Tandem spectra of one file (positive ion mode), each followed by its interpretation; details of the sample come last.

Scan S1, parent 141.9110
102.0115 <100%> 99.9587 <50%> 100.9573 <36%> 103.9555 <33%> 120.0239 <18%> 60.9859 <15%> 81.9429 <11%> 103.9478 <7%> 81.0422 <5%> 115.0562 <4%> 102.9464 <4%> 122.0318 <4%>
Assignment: Reads as inorganic or metal-containing ion. (p = 0.80). Eluted at 2.1 min.

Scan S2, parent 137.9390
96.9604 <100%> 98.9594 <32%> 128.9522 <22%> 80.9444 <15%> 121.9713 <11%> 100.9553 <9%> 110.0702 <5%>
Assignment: Reads as inorganic or metal-containing ion. (p = 0.80). Eluted at 2.1 min.

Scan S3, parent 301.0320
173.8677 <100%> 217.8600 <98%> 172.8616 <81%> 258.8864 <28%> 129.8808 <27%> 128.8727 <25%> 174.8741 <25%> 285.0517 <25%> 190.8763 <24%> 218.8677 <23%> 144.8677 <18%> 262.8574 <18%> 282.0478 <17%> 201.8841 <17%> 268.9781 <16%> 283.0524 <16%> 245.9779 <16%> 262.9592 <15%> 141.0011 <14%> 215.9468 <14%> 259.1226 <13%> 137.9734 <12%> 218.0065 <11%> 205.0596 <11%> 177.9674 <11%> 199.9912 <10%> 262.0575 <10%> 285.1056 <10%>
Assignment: Reads as inorganic or metal-containing ion. (p = 0.65). Eluted at 2.1 min.

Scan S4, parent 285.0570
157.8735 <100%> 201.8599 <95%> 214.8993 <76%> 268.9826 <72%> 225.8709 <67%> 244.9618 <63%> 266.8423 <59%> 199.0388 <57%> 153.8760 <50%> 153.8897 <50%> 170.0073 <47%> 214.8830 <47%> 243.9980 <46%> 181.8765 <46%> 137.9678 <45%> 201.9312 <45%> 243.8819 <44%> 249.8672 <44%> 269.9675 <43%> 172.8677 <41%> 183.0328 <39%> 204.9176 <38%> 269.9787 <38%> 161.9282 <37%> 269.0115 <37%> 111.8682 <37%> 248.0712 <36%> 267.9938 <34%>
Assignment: Reads as inorganic or metal-containing ion. (p = 0.65). Eluted at 2.1 min.

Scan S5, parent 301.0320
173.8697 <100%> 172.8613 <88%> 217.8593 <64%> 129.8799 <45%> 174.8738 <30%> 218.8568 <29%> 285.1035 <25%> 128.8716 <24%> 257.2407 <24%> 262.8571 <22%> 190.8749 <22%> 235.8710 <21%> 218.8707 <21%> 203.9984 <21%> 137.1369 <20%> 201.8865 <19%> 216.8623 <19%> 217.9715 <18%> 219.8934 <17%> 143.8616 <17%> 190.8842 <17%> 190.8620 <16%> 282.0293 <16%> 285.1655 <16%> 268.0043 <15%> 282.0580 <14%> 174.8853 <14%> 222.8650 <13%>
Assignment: Reads as inorganic or metal-containing ion. (p = 0.65). Eluted at 2.1 min.

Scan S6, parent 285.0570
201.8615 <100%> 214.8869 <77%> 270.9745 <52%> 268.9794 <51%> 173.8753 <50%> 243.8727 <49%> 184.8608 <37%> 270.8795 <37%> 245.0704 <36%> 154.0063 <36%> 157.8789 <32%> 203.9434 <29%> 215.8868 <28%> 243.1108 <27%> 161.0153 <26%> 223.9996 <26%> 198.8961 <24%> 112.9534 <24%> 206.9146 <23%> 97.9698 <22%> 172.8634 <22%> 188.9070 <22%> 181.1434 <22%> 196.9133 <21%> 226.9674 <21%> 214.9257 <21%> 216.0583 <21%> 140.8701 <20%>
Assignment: Reads as inorganic or metal-containing ion. (p = 0.65). Eluted at 2.1 min.

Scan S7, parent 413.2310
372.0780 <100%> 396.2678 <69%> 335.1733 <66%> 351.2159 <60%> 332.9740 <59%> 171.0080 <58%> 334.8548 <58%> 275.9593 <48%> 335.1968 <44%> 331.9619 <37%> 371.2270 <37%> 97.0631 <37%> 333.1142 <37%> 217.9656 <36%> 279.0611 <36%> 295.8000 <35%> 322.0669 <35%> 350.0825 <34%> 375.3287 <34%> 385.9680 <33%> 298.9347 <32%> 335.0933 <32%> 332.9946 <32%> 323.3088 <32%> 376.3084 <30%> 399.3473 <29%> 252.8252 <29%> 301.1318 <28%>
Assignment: Tentative composition C23H34NaO5+. Much of the strong signal is not assigned to this ion. Eluted at 2.1 min.

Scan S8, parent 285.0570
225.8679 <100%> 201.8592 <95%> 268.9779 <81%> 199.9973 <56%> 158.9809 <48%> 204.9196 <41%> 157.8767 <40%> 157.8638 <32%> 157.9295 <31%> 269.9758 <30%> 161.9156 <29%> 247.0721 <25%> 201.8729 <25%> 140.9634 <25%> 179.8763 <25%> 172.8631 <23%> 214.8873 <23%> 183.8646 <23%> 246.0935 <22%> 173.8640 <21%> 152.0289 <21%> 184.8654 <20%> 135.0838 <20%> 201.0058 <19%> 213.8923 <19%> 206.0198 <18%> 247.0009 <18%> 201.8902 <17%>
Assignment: Reads as inorganic or metal-containing ion. (p = 0.65). Eluted at 2.1 min.

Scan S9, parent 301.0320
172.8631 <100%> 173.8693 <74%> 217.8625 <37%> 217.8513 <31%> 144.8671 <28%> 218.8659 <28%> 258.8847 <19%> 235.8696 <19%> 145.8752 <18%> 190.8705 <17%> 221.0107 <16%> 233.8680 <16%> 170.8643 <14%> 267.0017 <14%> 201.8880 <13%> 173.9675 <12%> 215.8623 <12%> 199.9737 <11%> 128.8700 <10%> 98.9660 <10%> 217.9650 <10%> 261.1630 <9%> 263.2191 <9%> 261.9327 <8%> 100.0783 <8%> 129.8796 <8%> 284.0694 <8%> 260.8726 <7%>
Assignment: Reads as inorganic or metal-containing ion. (p = 0.80). Eluted at 2.2 min.

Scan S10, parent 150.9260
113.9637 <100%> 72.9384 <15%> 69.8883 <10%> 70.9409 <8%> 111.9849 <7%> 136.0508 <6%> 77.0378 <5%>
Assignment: Reads as inorganic or metal-containing ion. (p = 0.80). Eluted at 2.2 min.

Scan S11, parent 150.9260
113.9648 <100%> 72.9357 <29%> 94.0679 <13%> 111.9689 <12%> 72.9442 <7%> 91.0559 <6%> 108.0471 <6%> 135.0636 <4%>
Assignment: Reads as inorganic or metal-containing ion. (p = 0.80). Eluted at 2.2 min.

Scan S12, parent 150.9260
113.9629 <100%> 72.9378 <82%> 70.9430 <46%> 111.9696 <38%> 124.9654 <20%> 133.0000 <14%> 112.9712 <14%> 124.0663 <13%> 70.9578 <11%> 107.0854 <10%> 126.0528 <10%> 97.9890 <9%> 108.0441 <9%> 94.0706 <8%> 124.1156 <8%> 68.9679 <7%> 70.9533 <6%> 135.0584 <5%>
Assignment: Reads as inorganic or metal-containing ion. (p = 0.80). Eluted at 2.2 min.

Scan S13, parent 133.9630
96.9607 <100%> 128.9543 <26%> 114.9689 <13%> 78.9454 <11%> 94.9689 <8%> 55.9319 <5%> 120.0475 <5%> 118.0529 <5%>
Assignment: Reads as inorganic or metal-containing ion. (p = 0.80). Eluted at 2.2 min.

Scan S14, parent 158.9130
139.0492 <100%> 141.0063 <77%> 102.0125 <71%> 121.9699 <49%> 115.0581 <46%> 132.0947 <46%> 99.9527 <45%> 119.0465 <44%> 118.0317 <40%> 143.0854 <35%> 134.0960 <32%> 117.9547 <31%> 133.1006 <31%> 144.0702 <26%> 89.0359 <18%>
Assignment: Unknown. Eluted at 2.2 min.

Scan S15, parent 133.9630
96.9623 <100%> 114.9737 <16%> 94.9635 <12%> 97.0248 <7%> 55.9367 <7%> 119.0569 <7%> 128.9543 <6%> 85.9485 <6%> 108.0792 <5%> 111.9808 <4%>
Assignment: Reads as inorganic or metal-containing ion. (p = 0.80). Eluted at 2.2 min.

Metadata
MS platform: Xevo TQ MS
Sample: run type: blank
Study: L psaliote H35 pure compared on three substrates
Tags: Hyperparasite fungi
MassIVE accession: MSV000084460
